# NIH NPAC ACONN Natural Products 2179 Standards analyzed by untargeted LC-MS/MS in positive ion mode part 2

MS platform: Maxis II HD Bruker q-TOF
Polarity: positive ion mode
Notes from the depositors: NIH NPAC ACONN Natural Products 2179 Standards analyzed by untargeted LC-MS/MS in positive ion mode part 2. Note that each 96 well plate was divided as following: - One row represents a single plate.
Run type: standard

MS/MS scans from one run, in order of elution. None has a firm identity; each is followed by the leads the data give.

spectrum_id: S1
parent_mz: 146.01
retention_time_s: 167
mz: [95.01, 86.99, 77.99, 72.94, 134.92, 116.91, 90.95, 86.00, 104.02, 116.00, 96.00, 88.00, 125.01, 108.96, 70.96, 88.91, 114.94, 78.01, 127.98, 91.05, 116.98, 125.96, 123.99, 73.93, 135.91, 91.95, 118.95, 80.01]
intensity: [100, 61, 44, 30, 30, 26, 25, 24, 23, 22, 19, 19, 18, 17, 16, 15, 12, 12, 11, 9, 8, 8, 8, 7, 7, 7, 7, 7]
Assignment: Likely inorganic or metal-containing ion. This scan alone may not settle the call. (p = 0.73)

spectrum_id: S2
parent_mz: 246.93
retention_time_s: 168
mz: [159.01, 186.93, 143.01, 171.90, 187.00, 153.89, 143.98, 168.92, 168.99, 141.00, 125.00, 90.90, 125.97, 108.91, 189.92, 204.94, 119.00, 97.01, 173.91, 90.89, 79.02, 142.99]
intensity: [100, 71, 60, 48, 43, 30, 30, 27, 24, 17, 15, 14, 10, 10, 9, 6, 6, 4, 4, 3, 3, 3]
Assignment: Likely inorganic or metal-containing ion. This scan alone may not settle the call. (p = 0.78)

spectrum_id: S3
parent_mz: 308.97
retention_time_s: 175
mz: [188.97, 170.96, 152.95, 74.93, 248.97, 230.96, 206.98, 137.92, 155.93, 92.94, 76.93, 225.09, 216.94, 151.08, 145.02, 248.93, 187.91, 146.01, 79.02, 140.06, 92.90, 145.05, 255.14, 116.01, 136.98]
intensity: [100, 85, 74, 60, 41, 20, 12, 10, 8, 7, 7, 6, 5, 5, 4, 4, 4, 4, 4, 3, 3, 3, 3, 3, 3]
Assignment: Likely inorganic or metal-containing ion. (p = 0.80)

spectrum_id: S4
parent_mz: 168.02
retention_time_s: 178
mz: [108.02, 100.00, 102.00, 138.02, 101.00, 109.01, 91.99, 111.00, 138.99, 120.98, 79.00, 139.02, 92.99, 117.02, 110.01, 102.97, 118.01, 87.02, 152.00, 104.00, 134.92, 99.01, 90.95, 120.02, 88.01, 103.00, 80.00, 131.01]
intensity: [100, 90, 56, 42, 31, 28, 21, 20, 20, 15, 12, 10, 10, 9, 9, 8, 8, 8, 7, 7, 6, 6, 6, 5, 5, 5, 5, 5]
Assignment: Likely magnesium adduct ion: MgC5H8N2OS+. (p = 0.67)

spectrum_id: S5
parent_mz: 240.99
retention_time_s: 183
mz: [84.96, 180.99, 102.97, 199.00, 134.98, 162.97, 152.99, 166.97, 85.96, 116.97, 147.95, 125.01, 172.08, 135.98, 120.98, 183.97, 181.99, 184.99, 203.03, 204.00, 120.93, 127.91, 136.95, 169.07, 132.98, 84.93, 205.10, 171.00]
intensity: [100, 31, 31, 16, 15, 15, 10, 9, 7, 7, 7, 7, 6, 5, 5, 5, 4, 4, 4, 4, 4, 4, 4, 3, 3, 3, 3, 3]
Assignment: Likely inorganic or metal-containing ion. (p = 0.80)

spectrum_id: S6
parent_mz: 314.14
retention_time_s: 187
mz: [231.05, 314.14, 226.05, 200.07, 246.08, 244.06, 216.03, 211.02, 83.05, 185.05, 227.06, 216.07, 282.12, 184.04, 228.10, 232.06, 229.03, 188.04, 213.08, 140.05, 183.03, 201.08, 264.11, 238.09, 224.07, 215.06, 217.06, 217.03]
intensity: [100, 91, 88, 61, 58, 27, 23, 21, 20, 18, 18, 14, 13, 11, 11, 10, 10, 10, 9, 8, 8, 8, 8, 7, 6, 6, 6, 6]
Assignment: Tentatively Perfamine, COc1c2c(nc3occc13)C(CC=C(C)C)(OC)C(=O)C=C2 (C18H19NO4, [M+H]+). (p = 0.53).
Chance of each structure for C18H19NO4 [M+H]+: Perfamine, COc1c2c(nc3occc13)C(CC=C(C)C)(OC)C(=O)C=C2 53%; 7-Isopentenyloxy-gamma-fagarine, COc1c2ccoc2nc2c(OC)c(OCC=C(C)C)ccc12 7%; COc1c2c(nc3occc13)C(=O)C(CC=C(C)C)(OC)C=C2 6%; COc1ccc2c(OC)c3ccoc3nc2c1OCC=C(C)C 4%; something else 30%

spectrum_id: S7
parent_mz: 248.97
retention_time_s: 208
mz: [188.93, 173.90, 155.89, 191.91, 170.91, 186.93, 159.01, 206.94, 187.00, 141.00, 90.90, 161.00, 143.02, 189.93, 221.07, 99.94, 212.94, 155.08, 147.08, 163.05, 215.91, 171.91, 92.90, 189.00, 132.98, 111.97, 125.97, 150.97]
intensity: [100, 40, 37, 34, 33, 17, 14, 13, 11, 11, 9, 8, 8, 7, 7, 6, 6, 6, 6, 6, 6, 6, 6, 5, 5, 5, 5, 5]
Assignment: Likely inorganic or metal-containing ion. This scan alone may not settle the call. (p = 0.68)

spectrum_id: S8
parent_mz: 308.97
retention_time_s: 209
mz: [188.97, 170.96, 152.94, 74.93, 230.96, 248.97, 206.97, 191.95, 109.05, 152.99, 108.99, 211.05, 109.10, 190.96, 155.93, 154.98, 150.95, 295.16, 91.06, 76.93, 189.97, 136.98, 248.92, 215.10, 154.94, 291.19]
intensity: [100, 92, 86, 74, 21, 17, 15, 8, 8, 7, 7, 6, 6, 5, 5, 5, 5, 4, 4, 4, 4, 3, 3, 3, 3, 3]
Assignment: Likely inorganic or metal-containing ion. (p = 0.80)

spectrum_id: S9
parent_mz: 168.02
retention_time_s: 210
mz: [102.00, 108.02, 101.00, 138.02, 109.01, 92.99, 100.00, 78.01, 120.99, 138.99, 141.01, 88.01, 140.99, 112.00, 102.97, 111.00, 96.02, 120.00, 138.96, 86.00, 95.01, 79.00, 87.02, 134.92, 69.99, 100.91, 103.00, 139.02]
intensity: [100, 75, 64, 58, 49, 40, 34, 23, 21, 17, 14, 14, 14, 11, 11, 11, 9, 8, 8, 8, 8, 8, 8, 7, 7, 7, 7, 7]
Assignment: Likely magnesium adduct ion: MgC5H8N2OS+. (p = 0.67)

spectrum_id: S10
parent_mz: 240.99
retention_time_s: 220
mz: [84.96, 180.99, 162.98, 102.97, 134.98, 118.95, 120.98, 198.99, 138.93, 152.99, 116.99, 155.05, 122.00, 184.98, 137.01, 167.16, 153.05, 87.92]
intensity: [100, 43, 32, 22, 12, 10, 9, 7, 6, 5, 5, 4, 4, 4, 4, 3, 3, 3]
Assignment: Likely inorganic or metal-containing ion. (p = 0.80)

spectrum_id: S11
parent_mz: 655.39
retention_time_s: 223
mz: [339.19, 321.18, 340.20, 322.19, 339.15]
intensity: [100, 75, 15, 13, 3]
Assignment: Ion formula probably C40H56NaO6+. (p = 0.75)

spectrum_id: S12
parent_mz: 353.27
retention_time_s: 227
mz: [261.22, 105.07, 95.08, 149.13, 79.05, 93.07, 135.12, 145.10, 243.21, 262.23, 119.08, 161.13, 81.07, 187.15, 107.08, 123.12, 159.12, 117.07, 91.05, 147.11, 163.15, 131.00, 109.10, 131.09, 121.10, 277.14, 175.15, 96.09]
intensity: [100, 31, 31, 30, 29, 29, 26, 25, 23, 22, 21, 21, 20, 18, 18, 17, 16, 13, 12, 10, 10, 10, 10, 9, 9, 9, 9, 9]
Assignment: Tentatively the lipid MG 18:3 (C21H36O4, [M+H]+). (p = 0.51)

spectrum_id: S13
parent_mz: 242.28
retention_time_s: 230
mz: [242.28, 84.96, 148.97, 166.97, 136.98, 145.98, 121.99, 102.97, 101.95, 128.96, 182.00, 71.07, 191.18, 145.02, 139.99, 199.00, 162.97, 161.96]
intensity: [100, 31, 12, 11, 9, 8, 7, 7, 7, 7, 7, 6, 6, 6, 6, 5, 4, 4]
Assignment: Ion formula probably C16H36N+. This scan alone may not settle the call.

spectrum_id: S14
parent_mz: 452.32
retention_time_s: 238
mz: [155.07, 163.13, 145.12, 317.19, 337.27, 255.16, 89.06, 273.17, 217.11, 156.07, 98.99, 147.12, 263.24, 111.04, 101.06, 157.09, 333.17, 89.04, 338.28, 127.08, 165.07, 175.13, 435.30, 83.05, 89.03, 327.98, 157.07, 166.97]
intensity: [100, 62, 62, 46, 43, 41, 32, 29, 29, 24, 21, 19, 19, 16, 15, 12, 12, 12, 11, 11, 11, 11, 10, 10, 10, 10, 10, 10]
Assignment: Tentatively Bis[2-(2-butoxyethoxy)ethyl] hexandioate, CCCCOCCOCCOC(=O)CCCCC(=O)OCCOCCOCCCC or a related isomer (C22H42O8, [M+NH4]+).

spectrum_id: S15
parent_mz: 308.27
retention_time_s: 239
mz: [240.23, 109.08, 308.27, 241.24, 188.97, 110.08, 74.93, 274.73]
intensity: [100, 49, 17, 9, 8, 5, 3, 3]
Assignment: C18H34N3O+; most likely C18H33N3O as [M+H]+. No structure assigned. Class: Fatty Acyls. (p = 0.77).
Chance of each structure for C18H33N3O [M+H]+: CCCCCCCCCCCC(=O)NCCCn1cccn1 (in silico) 16%; something else 84%

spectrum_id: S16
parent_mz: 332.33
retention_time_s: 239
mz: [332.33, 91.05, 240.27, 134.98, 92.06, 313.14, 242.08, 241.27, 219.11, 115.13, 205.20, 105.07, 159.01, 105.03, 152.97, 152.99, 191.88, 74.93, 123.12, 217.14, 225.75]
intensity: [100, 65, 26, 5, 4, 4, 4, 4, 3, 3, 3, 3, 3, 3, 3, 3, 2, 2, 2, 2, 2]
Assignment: [M]+ of C23H42N; probably Benzyl-dimethyl-tetradecylammonium, CCCCCCCCCCCCCC[N+](C)(C)Cc1ccccc1 or a near isomer. This scan alone may not settle the call. (p = 0.76).
Chance of each structure: Benzyl-dimethyl-tetradecylammonium, CCCCCCCCCCCCCC[N+](C)(C)Cc1ccccc1 as [M]+ 42%; Piptamine(antibiotic), CCCCCCCCCCCCCCCN(C)Cc1ccccc1 as [M+H]+ 6%; N-benzylhexadecan-1-amine, CCCCCCCCCCCCCCCCNCc1ccccc1 as [M+H]+ 5%; something else 47%

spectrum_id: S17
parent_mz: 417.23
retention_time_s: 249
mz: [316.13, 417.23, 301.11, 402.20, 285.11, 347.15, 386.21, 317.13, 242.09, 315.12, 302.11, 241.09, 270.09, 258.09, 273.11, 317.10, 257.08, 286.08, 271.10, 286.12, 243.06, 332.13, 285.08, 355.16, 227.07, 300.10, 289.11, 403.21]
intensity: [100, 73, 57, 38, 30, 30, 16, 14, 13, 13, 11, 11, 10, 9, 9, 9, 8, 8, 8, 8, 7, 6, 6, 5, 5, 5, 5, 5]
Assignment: Likely schisandrin A, COc1cc2c(c(OC)c1OC)-c1c(cc(OC)c(OC)c1OC)CC(C)C(C)C2 (C24H32O6, [M+H]+). Class: Tannins. (p = 0.82).
Chance of each structure for C24H32O6 [M+H]+: schisandrin A, COc1cc2c(c(OC)c1OC)-c1c(cc(OC)c(OC)c1OC)CC(C)C(C)C2 82%; something else 18%

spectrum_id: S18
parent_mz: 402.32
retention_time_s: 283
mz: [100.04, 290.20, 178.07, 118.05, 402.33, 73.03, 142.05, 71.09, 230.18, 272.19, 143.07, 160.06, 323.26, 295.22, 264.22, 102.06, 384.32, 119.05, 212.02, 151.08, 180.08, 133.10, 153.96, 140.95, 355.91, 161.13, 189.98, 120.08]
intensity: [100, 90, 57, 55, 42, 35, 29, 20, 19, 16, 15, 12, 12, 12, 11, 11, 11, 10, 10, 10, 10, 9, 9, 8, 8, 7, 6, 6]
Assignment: C22H44NO5+; most likely C22H43NO5 as [M+H]+. No structure assigned. Class: Fatty Acyls. (p = 0.78).
Chance of each structure for C22H43NO5 [M+H]+: CCCCC(CC)COC(=O)CCN(O)CCC(=O)OCC(CC)CCCC 53%; something else 47%

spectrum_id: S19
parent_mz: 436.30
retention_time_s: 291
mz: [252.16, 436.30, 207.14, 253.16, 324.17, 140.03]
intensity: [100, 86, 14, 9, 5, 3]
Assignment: C23H43NNaO5+; most likely C23H43NO5 as [M+Na]+. No structure assigned. Another ion of the same compound would help confirm this. (p = 0.76)
